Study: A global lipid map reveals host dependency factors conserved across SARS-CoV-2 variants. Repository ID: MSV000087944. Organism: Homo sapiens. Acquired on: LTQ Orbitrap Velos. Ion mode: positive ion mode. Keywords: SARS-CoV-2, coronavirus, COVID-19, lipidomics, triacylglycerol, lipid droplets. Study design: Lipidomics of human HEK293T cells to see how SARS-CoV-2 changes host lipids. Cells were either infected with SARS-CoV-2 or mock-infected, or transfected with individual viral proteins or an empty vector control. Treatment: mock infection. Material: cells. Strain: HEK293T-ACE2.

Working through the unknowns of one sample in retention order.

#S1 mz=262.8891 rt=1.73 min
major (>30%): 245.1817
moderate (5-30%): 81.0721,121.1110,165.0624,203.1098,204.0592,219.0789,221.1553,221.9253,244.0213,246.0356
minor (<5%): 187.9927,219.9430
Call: Reads as inorganic or metal-containing ion. This scan alone may not settle the call.

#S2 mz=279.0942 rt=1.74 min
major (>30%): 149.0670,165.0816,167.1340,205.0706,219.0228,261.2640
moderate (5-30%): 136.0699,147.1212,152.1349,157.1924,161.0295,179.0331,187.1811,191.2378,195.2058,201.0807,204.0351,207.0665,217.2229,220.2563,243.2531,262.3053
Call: Ion formula probably C8H15N4O7+. Much of the strong signal is not assigned to this ion.

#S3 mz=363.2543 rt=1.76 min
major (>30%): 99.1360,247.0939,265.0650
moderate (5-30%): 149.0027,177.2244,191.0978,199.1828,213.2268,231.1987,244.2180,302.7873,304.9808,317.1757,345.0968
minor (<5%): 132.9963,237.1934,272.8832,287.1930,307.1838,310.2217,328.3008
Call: The ion is C22H35O4+. This scan alone may not settle the call. Much of the strong signal is not assigned to this ion.
